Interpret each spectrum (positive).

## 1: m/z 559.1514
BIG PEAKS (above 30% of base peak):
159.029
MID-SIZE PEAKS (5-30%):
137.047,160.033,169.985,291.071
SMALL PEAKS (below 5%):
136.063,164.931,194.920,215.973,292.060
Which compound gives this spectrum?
Composition C20H24N8NaO10+; not identified further. This scan alone may not settle the call. Observed at 0.6 min.
Possible structures for C10H12N4O5 [2M+Na]+ (probability): Inosine, O=c1nc[nH]c2c1ncn2C1OC(CO)C(O)C1O (30%); not listed (70%)
Fragment ions: 169.985 C4N3O5+

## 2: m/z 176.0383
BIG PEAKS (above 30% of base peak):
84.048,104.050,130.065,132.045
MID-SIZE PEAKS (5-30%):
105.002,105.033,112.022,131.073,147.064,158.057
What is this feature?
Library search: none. No confident formula. Precursor loses CH2O2 + H2O to 112.022. Observed at 0.7 min.

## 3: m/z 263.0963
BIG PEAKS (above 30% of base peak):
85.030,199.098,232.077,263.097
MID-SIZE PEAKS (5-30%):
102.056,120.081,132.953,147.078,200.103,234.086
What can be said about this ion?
Best ion formula, uncertain: C12H15N4OS+. This scan alone may not settle the call. Observed at 1.1 min.

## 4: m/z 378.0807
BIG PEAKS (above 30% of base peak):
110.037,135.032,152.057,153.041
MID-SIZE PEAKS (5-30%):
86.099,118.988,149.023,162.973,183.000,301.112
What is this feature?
Best ion formula, uncertain: C11H17N5O8P+. Observed at 1.2 min.
Possible structures for C11H16N5O8P [M+H]+ (probability): CC1(O)C(O)C(COP(=O)(O)O)OC1n1cnc2c(=O)[nH]c(N)nc21 (13%); Nc1nc2c(ncn2C2OC(CO)C(OCP(=O)(O)O)C2O)c(=O)[nH]1 (7%); COP(=O)(O)OCC1OC(n2cnc3c(=O)[nH]c(N)nc32)C(O)C1O (4%); COP(=O)(O)OC1C(O)C(CO)OC1n1cnc2c(=O)[nH]c(N)nc21 (3%); not listed (73%)

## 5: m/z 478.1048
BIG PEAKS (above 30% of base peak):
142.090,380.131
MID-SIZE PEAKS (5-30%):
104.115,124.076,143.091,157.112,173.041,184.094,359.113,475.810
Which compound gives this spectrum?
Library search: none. No confident formula. Precursor loses H3PO4 to 380.131. Observed at 1.3 min.

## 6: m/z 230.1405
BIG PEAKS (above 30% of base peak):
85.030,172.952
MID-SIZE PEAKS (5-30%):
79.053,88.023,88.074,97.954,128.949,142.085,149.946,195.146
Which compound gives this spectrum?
Best ion formula, uncertain: C11H20NO4+. This scan alone may not settle the call. Much of the strong signal is not assigned to this ion. Observed at 1.4 min.

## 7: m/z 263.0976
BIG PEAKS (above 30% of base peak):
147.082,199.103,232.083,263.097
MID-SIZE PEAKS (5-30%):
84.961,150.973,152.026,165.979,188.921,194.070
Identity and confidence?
Composition C12H15N4OS+; not identified further. This scan alone may not settle the call. Observed at 1.7 min.

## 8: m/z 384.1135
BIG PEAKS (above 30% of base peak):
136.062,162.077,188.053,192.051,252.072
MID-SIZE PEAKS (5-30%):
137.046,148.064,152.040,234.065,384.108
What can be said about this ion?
Tentatively S-N6-succinyladenosine, O=C(O)CC(Nc1ncnc2c1ncn2C1OC(CO)C(O)C1O)C(=O)O (C14H17N5O8, [M+H]+). Likely class: Purine nucleosides. Observed at 2.3 min.
Possible structures for C14H17N5O8 [M+H]+ (probability): S-N6-succinyladenosine, O=C(O)CC(Nc1ncnc2c1ncn2C1OC(CO)C(O)C1O)C(=O)O (60%); not listed (40%)

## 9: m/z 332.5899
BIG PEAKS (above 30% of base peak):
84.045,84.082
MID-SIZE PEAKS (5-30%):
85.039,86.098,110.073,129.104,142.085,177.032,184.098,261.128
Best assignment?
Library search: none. No confident formula. Fragments with one fitting formula: 86.098 C5H12N+, 85.039 C3H5N2O+, 84.082 C5H10N+. Commonly read as 84.082 (lysine or pipecolate immonium), though other structures fit. Observed at 2.4 min.

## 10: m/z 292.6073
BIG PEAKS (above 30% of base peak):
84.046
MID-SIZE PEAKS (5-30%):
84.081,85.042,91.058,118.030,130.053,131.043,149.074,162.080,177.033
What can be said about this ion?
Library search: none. No confident formula. Fragments with one fitting formula: 84.081 C5H10N+, 84.046 C4H6NO+. Commonly read as 84.081 (lysine or pipecolate immonium), 84.046 (glutamate or glutamine fragment), though other structures fit. Observed at 2.4 min.

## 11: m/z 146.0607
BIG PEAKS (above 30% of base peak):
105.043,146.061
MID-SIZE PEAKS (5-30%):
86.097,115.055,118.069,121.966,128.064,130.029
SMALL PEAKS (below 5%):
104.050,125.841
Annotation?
Best ion formula, uncertain: C9H8NO+. Observed at 2.4 min.

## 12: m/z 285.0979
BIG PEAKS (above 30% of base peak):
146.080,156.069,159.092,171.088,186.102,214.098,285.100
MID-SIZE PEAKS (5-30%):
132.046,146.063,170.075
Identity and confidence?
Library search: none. Formula candidates: C14H13N4O3+ (84% of fragment height). Observed at 2.4 min.

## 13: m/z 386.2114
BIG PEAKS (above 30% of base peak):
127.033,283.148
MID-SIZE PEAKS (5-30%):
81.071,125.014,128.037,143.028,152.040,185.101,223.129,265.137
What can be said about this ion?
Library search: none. Formula candidates: C18H32N3O4S+ (96% of fragment height). Fragments with one fitting formula: 81.071 C6H9+. Observed at 2.5 min.

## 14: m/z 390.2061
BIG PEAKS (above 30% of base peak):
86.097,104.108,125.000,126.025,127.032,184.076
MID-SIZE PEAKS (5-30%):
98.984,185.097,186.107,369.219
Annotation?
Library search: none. Formula candidates: C17H32N3O5S+ (87% of fragment height). Fragments with one fitting formula: 104.108 C5H14NO+, 86.097 C5H12N+. Commonly read as 104.108 (choline), though other structures fit. Observed at 2.6 min.

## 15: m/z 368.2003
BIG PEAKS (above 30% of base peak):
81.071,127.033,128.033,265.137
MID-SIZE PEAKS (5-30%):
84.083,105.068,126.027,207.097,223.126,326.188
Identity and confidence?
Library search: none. No confident formula. Fragments with one fitting formula: 84.083 C5H10N+, 81.071 C6H9+. Commonly read as 84.083 (lysine or pipecolate immonium), though other structures fit. Observed at 2.6 min.

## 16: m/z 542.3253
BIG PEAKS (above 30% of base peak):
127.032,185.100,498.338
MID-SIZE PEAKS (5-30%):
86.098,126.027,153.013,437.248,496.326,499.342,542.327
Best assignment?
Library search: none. No confident formula. Precursor loses CO2 to 498.338, CH2O2 to 496.326. Fragments with one fitting formula: 86.098 C5H12N+. Observed at 2.7 min.

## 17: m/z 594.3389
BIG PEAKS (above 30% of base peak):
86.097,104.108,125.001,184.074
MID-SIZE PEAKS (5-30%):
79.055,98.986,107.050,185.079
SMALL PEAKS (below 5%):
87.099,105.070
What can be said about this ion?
Best ion formula, uncertain: C28H53NO10P+. This scan alone may not settle the call. Observed at 2.8 min.
Fragment ions: 79.055 C6H7+; 86.097 C5H12N+; 98.986 H4O4P+; 104.108 C5H14NO+; 105.070 C8H9+; 107.050 C7H7O+; 125.001 C2H6O4P+; 184.074 C5H15NO4P+

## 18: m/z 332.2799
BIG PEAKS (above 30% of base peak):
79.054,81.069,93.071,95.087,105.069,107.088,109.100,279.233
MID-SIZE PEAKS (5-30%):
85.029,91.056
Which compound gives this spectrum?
Best ion formula, uncertain: C18H38NO4+. Observed at 3.0 min.
Fragment ions: 79.054 C6H7+; 81.069 C6H9+; 85.029 C4H5O2+; 91.056 C7H7+; 93.071 C7H9+; 95.087 C7H11+; 105.069 C8H9+; 279.233 C18H31O2+ (2 H2O + NH3 lost)

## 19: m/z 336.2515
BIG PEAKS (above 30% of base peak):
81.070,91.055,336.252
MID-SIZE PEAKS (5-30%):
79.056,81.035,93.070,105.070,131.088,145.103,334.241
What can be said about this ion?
Best ion formula, uncertain: C20H34NO3+. Observed at 3.2 min.
Fragment ions: 79.056 C6H7+; 81.035 C5H5O+; 81.070 C6H9+; 91.055 C7H7+; 93.070 C7H9+; 105.070 C8H9+; 131.088 C10H11+; 145.103 C11H13+ (C9H21NO3 lost); 336.252 C20H34NO3+ precursor

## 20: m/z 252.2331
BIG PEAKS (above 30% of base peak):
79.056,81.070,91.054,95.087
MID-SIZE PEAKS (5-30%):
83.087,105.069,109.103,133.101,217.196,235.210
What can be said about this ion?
Best ion formula, uncertain: C16H30NO+. Observed at 3.2 min.
Fragment ions: 79.056 C6H7+ (C10H23NO lost); 81.070 C6H9+ (C10H21NO lost); 83.087 C6H11+ (C10H19NO lost); 91.054 C7H7+ (C9H23NO lost); 95.087 C7H11+ (C9H19NO lost); 105.069 C8H9+ (C8H21NO lost); 109.103 C8H13+ (C8H17NO lost); 133.101 C10H13+ (C6H17NO lost); 217.196 C16H25+ (H2O + NH3 lost)

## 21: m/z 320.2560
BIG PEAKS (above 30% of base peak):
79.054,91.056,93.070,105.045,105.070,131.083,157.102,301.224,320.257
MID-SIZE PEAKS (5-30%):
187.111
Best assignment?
Best ion formula, uncertain: C20H34NO2+. Observed at 3.5 min.
Fragment ions: 79.054 C6H7+; 91.056 C7H7+; 93.070 C7H9+; 105.070 C8H9+; 157.102 C12H13+ (C8H21NO2 lost); 320.257 C20H34NO2+ precursor

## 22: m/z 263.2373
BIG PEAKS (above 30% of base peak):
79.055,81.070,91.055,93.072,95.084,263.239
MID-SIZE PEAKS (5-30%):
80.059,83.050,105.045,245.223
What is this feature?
Best ion formula, uncertain: C18H31O+. Much of the strong signal is not assigned to this ion. Observed at 3.5 min.

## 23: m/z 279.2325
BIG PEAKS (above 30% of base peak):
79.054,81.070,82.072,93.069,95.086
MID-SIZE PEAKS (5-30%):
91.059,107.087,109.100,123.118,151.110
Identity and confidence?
Probably FA 18:3, C18H30O2, as [M+H]+. Observed at 4.1 min.
Fragment ions: 79.054 C6H7+; 81.070 C6H9+ (C12H22O2 lost); 93.069 C7H9+ (C11H22O2 lost); 95.086 C7H11+ (C11H20O2 lost); 107.087 C8H11+ (C10H20O2 lost); 123.118 C9H15+ (C9H16O2 lost)

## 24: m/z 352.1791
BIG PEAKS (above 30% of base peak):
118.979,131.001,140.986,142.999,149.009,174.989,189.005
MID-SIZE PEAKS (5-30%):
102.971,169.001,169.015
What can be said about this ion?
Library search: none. No confident formula. Fragments with one fitting formula: 142.999 C5H3O5+. Observed at 4.1 min.

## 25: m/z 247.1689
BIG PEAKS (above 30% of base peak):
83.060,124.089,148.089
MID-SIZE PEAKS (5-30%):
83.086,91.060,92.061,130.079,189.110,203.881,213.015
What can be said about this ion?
Best ion formula, uncertain: C16H23O2+. Observed at 4.3 min.
Fragment ions: 83.086 C6H11+ (C10H12O2 lost)

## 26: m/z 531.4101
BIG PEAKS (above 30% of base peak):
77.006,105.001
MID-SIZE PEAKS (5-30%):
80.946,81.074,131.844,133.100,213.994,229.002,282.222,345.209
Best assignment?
Likely Didodecyl 3,3'-sulphinylbispropionate, CCCCCCCCCCCCOC(=O)CC[S+]([O-])CCC(=O)OCCCCCCCCCCCC or a close isomer (C30H58O5S, [M+H]+). Observed at 5.1 min.
Possible structures for C30H58O5S [M+H]+ (probability): Didodecyl 3,3'-sulphinylbispropionate, CCCCCCCCCCCCOC(=O)CC[S+]([O-])CCC(=O)OCCCCCCCCCCCC (71%); not listed (29%)
Fragment ions: 77.006 C2H5OS+; 105.001 C3H5O2S+; 345.209 C18H33O4S+ (C12H26O lost)

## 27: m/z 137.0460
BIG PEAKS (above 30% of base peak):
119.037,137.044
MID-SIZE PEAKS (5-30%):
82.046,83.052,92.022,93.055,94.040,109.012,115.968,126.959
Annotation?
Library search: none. Formula candidates: C5H5N4O+ (33% of fragment height). Top candidate: [M+H]+ of C5H4N4O. Under C5H5N4O+: fragment formulas: 119.037 C5H3N4+, 94.040 C4H4N3+. Precursor loses H2O to 119.037, HNCO to 94.040. Observed at 5.4 min.

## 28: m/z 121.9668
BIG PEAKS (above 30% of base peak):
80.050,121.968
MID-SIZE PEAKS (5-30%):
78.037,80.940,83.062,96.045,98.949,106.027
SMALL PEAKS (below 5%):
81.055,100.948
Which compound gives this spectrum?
Reads as inorganic or metal-containing ion. This scan alone may not settle the call. Observed at 5.8 min.

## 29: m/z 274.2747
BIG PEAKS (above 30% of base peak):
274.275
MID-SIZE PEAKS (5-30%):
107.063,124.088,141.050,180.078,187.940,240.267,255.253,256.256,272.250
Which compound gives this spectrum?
Best ion formula, uncertain: C16H36NO2+. This scan alone may not settle the call. Observed at 5.8 min.

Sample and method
Organism or sample type: Mus musculus
Mass spectrometer: maXis
Preparation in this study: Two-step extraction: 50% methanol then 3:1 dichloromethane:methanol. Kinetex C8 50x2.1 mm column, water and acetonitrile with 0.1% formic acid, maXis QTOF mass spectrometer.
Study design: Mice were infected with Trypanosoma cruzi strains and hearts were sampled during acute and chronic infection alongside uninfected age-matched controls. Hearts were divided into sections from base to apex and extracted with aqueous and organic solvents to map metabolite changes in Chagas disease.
Health: uninfected control
Material: heart tissue
Title: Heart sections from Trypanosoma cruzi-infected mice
